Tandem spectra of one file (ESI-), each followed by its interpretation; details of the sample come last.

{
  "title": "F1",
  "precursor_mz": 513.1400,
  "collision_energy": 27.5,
  "ms2": {"513.139": [44, "precursor"],"352.090": 6,"351.087": [100, "C20H15O6-"],"350.081": 3,"333.076": [10, "C20H13O5-"],"323.092": [16, "C19H15O5-"],"314.043": 5,"294.051": 4,"293.045": [39, "C17H9O5-"],"282.053": 2,"281.046": 4,"268.037": 6,"119.049": 4,"117.033": 7,"113.024": 3,"108.021": 2,"101.023": 4,"89.023": 3,"85.029": 2,"73.028": 3,"71.012": 8,"70.064": 3,"61.987": 2,"59.012": 29}
}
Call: Ion C26H25O11-, likely [M-H]- of C26H26O11; structure open.

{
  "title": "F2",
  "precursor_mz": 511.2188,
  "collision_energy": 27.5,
  "ms2": {"350.168": 8,"349.165": [100, "C19H25O6-"],"331.156": [5, "C19H23O5-"],"305.175": [5, "C18H25O4-"],"265.089": 6,"247.097": [10, "C14H15O4-"],"245.081": [5, "C14H13O4-"],"222.121": 3,"221.118": [57, "C13H17O3-"],"220.110": 7,"205.086": [10, "C12H13O3-"],"203.107": 4,"175.112": 4,"151.075": 18,"149.060": 3,"103.039": 3,"87.044": 4,"71.012": 3,"59.012": 6}
}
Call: Ion C25H35O11-, likely [M-H]- of C25H36O11; structure open.

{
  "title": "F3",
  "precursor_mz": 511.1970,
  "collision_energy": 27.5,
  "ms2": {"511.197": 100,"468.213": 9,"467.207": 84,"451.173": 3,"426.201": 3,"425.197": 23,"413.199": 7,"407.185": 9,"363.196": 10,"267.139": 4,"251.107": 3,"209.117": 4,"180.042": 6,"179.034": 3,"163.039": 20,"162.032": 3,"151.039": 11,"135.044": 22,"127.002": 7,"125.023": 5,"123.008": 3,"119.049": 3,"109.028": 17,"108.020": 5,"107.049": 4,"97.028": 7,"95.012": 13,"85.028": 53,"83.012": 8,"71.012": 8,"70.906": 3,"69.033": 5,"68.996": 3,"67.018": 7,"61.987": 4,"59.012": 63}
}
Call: Neutral losses: CO2 to 467.207, C3H2O3 to 425.197. By mass alone: 108.020 C4H2N3O-. No formula scored well. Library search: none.

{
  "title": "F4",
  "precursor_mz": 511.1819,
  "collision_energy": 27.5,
  "ms2": {"511.179": [40, "precursor"],"425.143": 3,"365.124": 4,"350.169": 7,"349.165": [100, "C19H25O6-"],"331.155": [5, "C19H23O5-"],"305.176": [7, "C18H25O4-"],"305.103": 3,"265.092": [45, "C10H17O8-"],"263.092": [6, "C14H15O5-"],"261.114": 2,"247.097": [9, "C14H15O4-"],"245.081": [16, "C14H13O4-"],"222.121": 3,"221.118": [49, "C13H17O3-"],"220.110": 9,"219.102": [11, "C13H15O3-"],"205.086": 10,"203.107": 4,"201.091": [11, "C13H13O2-"],"175.112": 18,"151.078": [17, "C9H11O2-"],"149.060": 3,"121.030": 4,"119.036": 3,"113.025": 3,"106.043": 7,"103.041": [14, "C4H7O3-"],"101.025": [5, "C4H5O3-"],"89.025": [6, "C3H5O3-"],"87.046": 3,"85.030": [8, "C4H5O2-"],"71.014": [6, "C3H3O2-"],"71.010": 2,"59.014": [12, "C2H3O2-"],"59.010": 5}
}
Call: Ion formula probably C24H31O12-.

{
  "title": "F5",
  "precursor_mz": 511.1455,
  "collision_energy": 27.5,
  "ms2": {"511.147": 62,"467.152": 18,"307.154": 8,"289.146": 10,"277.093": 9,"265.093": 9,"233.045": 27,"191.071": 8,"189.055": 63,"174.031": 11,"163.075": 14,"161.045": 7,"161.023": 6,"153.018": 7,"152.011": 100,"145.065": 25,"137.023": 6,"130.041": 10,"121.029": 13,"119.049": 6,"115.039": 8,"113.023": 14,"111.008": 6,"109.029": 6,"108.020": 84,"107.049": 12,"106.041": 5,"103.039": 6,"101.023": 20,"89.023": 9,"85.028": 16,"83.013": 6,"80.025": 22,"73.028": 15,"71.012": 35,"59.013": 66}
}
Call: By mass alone: 130.041 C7H4N3-, 108.020 C4H2N3O-, 106.041 C5H4N3-, 80.025 C3H2N3-. No formula scored well. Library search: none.

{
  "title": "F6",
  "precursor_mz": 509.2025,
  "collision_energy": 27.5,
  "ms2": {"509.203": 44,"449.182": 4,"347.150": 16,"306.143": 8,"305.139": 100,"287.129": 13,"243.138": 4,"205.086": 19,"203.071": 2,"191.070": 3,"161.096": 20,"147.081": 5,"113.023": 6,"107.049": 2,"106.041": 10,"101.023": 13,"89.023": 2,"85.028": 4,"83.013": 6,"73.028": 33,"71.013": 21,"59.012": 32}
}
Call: Neutral losses: C6H10O5 to 347.150. By mass alone: 106.041 C5H4N3-. No formula scored well. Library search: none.

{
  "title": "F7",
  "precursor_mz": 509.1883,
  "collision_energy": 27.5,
  "ms2": {"466.183": [5, "C21H28N3O9- (HNCO lost)"],"449.182": 8,"365.144": 4,"347.151": [12, "C19H23O6-"],"323.143": 8,"322.141": [100, "C15H20N3O5-"],"306.141": 4,"305.140": [56, "C17H21O5-"],"304.130": 32,"303.122": 5,"289.143": 5,"287.128": 7,"268.108": 3,"263.092": [15, "C12H13N3O4-•"],"256.109": [17, "C14H14N3O2-"],"214.098": 41,"188.082": 39,"175.040": [10, "C10H7O3-"],"173.097": [7, "C12H13O-"],"170.071": 3,"161.045": [10, "C6H9O5-"],"145.076": 60,"125.023": 5,"119.049": 8,"113.023": 9,"107.049": 5,"106.041": [4, "C5H4N3-"],"101.023": 23,"99.044": 25,"89.023": 5,"85.028": 18,"83.012": 6,"73.028": 23,"71.013": 25,"59.012": 52,"57.033": 37}
}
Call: Ion C22H29N4O10-, likely [M-H]- of C22H30N4O10; structure open.

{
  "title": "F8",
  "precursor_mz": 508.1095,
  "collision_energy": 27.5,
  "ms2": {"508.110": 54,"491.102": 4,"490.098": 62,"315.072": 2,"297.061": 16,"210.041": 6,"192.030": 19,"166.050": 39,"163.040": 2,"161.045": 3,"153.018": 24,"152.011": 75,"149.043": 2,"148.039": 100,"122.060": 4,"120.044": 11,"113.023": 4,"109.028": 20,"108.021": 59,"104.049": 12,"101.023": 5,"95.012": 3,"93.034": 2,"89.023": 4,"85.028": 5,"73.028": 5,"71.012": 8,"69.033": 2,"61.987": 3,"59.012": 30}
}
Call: By mass alone: 108.021 C4H2N3O-. Ranked ion formulas (unconfirmed): C24H19FN5O5S- 0.08. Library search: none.

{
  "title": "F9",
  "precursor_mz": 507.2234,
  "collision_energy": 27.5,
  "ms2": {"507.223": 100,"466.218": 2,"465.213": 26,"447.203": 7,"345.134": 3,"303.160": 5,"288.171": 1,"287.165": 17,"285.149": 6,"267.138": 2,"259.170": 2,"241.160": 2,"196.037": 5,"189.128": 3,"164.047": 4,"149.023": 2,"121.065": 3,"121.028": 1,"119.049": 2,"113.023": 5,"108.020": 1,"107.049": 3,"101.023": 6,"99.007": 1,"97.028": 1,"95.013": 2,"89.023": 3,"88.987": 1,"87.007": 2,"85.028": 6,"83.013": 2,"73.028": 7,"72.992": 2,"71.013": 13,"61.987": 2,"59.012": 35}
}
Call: Neutral losses: C2H2O to 465.213, C2H4O2 to 447.203. No formula scored well. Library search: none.

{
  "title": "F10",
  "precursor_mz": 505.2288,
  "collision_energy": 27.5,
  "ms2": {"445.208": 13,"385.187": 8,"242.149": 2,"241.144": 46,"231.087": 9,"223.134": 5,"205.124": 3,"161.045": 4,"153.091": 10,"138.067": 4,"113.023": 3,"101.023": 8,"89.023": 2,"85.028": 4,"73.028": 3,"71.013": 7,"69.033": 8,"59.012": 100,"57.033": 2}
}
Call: Ion formula C23H37O12-; adduct and structure open.

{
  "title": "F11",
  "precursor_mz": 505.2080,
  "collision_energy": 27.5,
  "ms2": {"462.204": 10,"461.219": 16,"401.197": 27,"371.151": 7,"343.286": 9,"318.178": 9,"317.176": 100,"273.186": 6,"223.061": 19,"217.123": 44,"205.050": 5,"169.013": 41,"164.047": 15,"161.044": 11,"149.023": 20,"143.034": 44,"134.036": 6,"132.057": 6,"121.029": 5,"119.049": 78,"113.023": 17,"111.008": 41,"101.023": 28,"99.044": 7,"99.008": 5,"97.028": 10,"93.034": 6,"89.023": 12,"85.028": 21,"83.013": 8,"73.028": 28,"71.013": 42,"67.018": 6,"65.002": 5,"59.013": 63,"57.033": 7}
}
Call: Neutral losses: CO2 to 461.219. By mass alone: 132.057 C7H6N3-. No formula scored well. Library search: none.

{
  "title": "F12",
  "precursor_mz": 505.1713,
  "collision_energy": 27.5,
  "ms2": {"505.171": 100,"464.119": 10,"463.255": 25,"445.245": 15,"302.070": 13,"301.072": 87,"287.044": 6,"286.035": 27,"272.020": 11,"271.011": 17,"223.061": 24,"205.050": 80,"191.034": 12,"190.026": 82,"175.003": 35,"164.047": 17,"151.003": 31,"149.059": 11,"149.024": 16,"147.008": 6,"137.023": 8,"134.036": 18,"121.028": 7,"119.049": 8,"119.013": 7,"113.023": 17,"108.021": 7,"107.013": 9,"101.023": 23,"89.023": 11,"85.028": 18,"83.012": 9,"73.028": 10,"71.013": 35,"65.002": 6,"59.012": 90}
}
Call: By mass alone: 108.021 C4H2N3O-. No formula scored well. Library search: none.

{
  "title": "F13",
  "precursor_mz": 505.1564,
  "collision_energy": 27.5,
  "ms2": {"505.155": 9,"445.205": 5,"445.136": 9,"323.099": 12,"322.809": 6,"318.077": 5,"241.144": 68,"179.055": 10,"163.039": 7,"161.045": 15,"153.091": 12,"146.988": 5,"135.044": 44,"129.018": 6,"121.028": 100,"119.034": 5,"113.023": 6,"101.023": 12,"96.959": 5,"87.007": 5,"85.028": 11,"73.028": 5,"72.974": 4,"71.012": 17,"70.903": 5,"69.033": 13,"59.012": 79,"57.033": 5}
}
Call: Ion C21H29O14-, likely [M-H]- of C21H30O14; structure open.

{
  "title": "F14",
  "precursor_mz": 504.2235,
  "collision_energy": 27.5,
  "ms2": {"446.298": 2,"445.295": 2,"342.171": 3,"301.164": 7,"300.160": [100, "C18H22NO3-"],"282.150": [20, "C18H20NO2-"],"229.160": [4, "C16H21O-"],"198.092": 3,"188.083": 3,"187.076": 2,"166.026": 3,"134.036": 4,"59.012": 4}
}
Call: Ion formula probably C26H34NO9-.

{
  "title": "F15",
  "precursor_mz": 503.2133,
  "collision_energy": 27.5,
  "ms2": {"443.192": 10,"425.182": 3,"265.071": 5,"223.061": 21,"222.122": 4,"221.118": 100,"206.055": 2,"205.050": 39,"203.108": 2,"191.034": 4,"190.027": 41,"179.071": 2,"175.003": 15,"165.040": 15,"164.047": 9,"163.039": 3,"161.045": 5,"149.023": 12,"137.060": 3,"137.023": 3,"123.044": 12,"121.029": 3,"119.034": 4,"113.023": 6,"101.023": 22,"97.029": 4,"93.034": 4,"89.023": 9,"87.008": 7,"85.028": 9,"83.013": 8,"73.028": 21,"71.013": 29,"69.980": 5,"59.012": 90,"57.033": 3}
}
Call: Ion formula probably C23H35O12-. The call may need more than this one scan.

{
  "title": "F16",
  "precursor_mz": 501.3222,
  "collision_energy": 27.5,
  "ms2": {"501.321": [100, "precursor"],"457.334": [4, "C29H45O4- (CO2 lost)"],"439.319": 2,"416.323": 3,"415.322": [21, "C27H43O3- (C3H2O3 lost)"],"399.291": [3, "C26H39O3-"],"399.214": 2,"371.259": 7,"359.259": [6, "C23H35O3-"],"343.264": 1,"343.227": 7,"341.247": 1,"327.233": 1,"327.198": 1,"266.220": 4,"265.217": [49, "C17H29O2-"],"263.092": [4, "C14H15O5-"],"253.092": 7,"175.039": 4,"127.075": 1,"113.023": 1,"101.060": 3,"101.023": 2,"97.065": 4,"89.023": 2,"85.065": 29,"83.049": 4,"73.028": 1,"71.012": 2,"59.012": 5}
}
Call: Ion C30H45O6-, likely [M-H]- of C30H46O6; structure open.
Possible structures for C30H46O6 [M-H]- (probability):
  Ganolucidic acid B, CC(CC(=O)CC(C)C1CC(O)C2(C)C3=C(C(=O)CC12C)C1(C)CCC(O)C(C)(C)C1CC3)C(=O)O 0.31
  CC1CCC2(OC1)OC1CC3C4CCC5CC(OC(=O)CC(=O)O)CCC5(C)C4CCC3(C)C1C2C 0.08
  none of these 0.61

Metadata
Species named by the depositors: Citrus trifoliata
Instrument: Q Exactive
Dataset: Reference metabolome of Citrus trifoliata, several tissues, redundant spectra removed
